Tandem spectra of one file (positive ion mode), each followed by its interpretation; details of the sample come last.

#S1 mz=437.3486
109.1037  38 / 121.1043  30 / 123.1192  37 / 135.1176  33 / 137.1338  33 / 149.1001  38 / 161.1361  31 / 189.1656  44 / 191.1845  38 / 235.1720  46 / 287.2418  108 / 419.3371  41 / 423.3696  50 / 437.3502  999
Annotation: Losses from the precursor: H2O to 419.3371. Fragments with one fitting formula: 137.1338 C10H17+, 135.1176 C10H15+. Elutes at 8.9 min.

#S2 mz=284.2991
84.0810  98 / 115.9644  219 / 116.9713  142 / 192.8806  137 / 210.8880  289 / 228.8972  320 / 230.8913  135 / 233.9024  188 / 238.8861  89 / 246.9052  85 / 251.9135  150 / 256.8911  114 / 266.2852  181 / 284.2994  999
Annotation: Likely inorganic or metal-containing ion. (p = 0.80). Elutes at 9.3 min.

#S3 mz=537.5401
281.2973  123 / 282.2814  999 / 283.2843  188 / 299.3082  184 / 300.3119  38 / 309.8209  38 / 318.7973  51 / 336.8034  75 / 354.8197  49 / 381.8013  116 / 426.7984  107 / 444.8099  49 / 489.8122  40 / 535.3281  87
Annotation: [M+H]+ of C34H68N2O2; a weak lead is N-[2-(hexadecanoylamino)ethyl]hexadecanamide, CCCCCCCCCCCCCCCC(=O)NCCNC(=O)CCCCCCCCCCCCCCC or something close to it. Class: Fatty Acyls. (p = 0.66). Elutes at 11.3 min.
Possible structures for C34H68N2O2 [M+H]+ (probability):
  N-[2-(hexadecanoylamino)ethyl]hexadecanamide, CCCCCCCCCCCCCCCC(=O)NCCNC(=O)CCCCCCCCCCCCCCC: 66%
  none of these: 34%
Peak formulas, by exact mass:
  281.2973 = C18H37N2+
  282.2814 = C18H36NO+
  299.3082 = C18H39N2O+

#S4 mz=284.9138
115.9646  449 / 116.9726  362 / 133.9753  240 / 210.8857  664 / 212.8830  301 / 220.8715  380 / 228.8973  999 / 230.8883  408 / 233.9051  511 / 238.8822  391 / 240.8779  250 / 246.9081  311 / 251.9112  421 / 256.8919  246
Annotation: Likely inorganic or metal-containing ion. (p = 0.80). Elutes at 10.3 min.

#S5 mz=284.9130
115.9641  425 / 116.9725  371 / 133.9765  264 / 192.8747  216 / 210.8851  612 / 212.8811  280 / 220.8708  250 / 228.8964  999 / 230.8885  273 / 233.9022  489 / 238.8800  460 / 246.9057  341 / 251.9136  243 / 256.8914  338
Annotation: Likely inorganic or metal-containing ion. (p = 0.80). Elutes at 11.3 min.

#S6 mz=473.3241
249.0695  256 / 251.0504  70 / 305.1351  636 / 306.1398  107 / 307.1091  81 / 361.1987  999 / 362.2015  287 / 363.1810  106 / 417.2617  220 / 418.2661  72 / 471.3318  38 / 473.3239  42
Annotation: Ion formula probably C29H46O3P+. A better scan would help confirm this. Much of the strong signal is not assigned to this ion. Elutes at 9.3 min.

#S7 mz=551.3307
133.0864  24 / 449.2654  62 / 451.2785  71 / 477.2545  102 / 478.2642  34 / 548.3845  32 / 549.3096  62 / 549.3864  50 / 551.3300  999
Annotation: C33H44FN2O4+; most likely C33H43FN2O4 as [M+H]+. No structure assigned. A better scan would help confirm this. (p = 0.71). Elutes at 8.4 min.
Possible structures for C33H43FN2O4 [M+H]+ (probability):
  Cc1nc2c(cc(C3CCC(C)(C)CC3)n2C)c(-c2cc(F)c3c(c2C)CCCO3)c1C(OC(C)(C)C)C(=O)O: 27%
  none of these: 73%
Peak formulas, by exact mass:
  477.2545 = C29H34FN2O3+ (loss of C4H10O)
  551.3300 = C33H44FN2O4+ (precursor)

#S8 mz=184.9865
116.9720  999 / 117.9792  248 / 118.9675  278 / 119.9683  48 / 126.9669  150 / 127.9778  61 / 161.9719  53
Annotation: Likely inorganic or metal-containing ion. (p = 0.80). Elutes at 11.6 min.

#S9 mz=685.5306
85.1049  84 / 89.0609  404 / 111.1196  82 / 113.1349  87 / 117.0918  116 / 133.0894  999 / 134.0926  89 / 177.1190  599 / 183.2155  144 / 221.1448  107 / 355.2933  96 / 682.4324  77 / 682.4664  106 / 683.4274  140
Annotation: Fragments with one fitting formula: 89.0609 C4H9O2+. Commonly read as 89.0609 (polyethylene glycol unit), though other structures fit. Elutes at 7.3 min.

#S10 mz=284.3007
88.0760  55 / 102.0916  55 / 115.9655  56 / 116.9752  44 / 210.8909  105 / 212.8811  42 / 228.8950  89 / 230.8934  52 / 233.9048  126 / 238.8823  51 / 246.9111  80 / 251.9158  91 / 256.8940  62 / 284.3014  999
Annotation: Likely inorganic or metal-containing ion. (p = 0.80). Elutes at 8.5 min.

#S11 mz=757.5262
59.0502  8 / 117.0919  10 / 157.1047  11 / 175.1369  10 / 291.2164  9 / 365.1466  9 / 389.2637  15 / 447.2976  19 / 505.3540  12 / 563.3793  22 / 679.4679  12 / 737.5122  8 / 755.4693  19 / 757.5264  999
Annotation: Ion formula probably C42H75N2NaO6P+. Another ion of the same compound would help confirm this. Elutes at 9.4 min.

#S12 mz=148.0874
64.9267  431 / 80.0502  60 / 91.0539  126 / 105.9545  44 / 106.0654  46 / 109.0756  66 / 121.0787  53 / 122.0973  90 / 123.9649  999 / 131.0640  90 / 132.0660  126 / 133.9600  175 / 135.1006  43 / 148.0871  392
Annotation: Ion formula probably C8H10N3+. May be an in-source fragment. Much of the strong signal is not assigned to this ion. Elutes at 12.2 min.

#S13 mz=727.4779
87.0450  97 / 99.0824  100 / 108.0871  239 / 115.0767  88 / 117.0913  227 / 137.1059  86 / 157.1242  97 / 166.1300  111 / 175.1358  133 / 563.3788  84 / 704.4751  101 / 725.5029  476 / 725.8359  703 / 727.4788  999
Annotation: Fragments with one fitting formula: 157.1242 C9H17O2+, 99.0824 C6H11O+, 87.0450 C4H7O2+. Elutes at 9.6 min.

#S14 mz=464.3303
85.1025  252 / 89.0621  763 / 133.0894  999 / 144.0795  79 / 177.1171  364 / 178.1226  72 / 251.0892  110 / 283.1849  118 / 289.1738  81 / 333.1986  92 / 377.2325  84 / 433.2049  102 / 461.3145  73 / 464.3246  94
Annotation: Fragments with one fitting formula: 85.1025 C6H13+. Elutes at 7.3 min.

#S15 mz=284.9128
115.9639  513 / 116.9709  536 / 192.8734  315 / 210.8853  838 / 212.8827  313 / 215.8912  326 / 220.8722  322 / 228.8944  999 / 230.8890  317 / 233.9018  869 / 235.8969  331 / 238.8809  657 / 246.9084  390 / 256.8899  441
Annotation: Likely inorganic or metal-containing ion. (p = 0.80). Elutes at 11.9 min.

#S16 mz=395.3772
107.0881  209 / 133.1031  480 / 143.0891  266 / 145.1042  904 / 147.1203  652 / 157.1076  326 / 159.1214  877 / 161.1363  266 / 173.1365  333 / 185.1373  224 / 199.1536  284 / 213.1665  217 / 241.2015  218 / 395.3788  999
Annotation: Unassigned. Elutes at 7.7 min.

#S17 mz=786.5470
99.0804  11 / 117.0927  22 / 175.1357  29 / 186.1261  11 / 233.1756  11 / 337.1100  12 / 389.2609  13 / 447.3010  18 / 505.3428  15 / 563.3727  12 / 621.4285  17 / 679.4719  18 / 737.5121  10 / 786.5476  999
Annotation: Tentatively the lipid PC O-36:6 (C44H78NO7P, [M+Na]+). Another ion of the same compound would help confirm this. (p = 0.69). Elutes at 9.6 min.
Peak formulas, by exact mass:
  99.0804 = C6H11O+
  117.0927 = C6H13O2+
  233.1756 = C12H25O4+
  786.5476 = C44H78NNaO7P+ (precursor)

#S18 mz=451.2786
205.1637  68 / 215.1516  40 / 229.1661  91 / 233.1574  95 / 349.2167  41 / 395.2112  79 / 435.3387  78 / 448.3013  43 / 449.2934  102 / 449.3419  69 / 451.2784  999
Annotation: Ion formula probably C27H40NaO4+. Another ion of the same compound would help confirm this. Elutes at 7.8 min.

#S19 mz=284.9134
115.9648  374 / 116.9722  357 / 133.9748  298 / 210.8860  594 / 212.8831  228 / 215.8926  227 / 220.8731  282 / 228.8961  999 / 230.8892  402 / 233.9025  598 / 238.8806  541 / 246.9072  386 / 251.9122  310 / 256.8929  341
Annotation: Likely inorganic or metal-containing ion. (p = 0.80). Elutes at 10.8 min.

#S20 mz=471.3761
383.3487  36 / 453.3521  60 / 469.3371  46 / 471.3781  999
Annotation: Ion formula probably C29H52NaO3+. Another ion of the same compound would help confirm this. Elutes at 7.9 min.

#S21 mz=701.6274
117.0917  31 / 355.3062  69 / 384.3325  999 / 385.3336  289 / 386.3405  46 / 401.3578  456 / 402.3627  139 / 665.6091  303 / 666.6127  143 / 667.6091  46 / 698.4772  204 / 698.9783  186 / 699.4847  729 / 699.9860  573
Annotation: Ion formula probably C44H81N2O4+. Elutes at 9.1 min.

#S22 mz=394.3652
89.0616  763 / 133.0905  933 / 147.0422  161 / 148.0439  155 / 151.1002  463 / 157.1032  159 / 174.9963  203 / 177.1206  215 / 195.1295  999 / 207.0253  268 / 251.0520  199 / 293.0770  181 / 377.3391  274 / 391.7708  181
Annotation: Losses from the precursor: NH3 to 377.3391. Fragments with one fitting formula: 89.0616 C4H9O2+. Commonly read as 89.0616 (polyethylene glycol unit), though other structures fit. Elutes at 7.5 min.

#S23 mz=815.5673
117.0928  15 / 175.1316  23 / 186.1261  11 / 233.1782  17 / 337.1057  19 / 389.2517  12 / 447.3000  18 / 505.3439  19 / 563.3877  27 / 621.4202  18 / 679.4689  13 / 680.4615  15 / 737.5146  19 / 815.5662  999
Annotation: Ion formula probably C46H81NaO8P+. Another ion of the same compound would help confirm this. (p = 0.55). Elutes at 9.8 min.
Peak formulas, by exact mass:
  117.0928 = C6H13O2+
  175.1316 = C9H19O3+
  815.5662 = C46H81NaO8P+ (precursor)

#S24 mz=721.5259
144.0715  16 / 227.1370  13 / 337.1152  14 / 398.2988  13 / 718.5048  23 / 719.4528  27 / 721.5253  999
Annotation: Ion formula probably C40H74NaO9+. Another ion of the same compound would help confirm this. Elutes at 7.8 min.

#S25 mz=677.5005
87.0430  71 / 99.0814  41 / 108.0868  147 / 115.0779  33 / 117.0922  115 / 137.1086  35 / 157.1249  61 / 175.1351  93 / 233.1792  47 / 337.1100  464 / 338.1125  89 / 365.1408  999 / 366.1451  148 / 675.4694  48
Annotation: Ion formula probably C37H70N2NaO7+. A better scan would help confirm this. Elutes at 9.0 min.

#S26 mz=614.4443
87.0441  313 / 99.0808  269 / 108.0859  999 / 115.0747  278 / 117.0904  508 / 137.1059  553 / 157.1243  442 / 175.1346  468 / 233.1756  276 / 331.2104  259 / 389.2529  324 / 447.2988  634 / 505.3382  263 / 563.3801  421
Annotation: Fragments with one fitting formula: 157.1243 C9H17O2+, 87.0441 C4H7O2+. Elutes at 10.6 min.

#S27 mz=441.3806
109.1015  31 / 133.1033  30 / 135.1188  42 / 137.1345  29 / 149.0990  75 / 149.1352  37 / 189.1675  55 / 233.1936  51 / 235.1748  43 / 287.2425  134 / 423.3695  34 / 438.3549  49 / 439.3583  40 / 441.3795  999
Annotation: Losses from the precursor: H2O to 423.3695. Fragments with one fitting formula: 137.1345 C10H17+, 135.1188 C10H15+. Elutes at 8.9 min.

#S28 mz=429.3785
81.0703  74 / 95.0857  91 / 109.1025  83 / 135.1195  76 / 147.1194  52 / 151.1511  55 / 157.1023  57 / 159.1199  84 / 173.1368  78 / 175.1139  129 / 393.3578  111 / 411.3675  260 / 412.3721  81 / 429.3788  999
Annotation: C29H49O2+; most likely C29H48O2 as [M+H]+. No structure assigned. Class: Steroids and steroid derivatives. (p = 0.85). Elutes at 9.4 min.
Possible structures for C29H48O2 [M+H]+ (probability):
  CCC(CCC(C)C1CCC2C3C(=O)C=C4CC(O)CCC4(C)C3CCC12C)C(C)C: 23%
  6alpha-hydroxystigmast-4-en-3-one, CCC(CCC(C)C1CCC2C3CC(O)C4=CC(=O)CCC4(C)C3CCC12C)C(C)C: 10%
  CCC(CCC(C)C1CCC2C3C(C=O)=C4CC(O)CCC4(C)C3CCC12C)C(C)C: 5%
  none of these: 62%
Peak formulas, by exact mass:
  81.0703 = C6H9+
  95.0857 = C7H11+
  109.1025 = C8H13+
  157.1023 = C12H13+
  175.1139 = C12H15O+
  411.3675 = C29H47O+ (loss of H2O)

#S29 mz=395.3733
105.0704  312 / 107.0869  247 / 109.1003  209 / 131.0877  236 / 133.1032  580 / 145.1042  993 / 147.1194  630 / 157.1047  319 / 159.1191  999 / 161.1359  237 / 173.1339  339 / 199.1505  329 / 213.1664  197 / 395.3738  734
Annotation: Fragments with one fitting formula: 107.0869 C8H11+. Elutes at 9.2 min.

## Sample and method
Organism: Homo sapiens
MS platform: maXis
Preparation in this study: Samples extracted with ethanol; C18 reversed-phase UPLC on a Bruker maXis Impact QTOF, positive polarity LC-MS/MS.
Method: C18 RP-UPLC maXis Impact positive mode
Clinical group: healthy late preterm infant
Material: skin swab
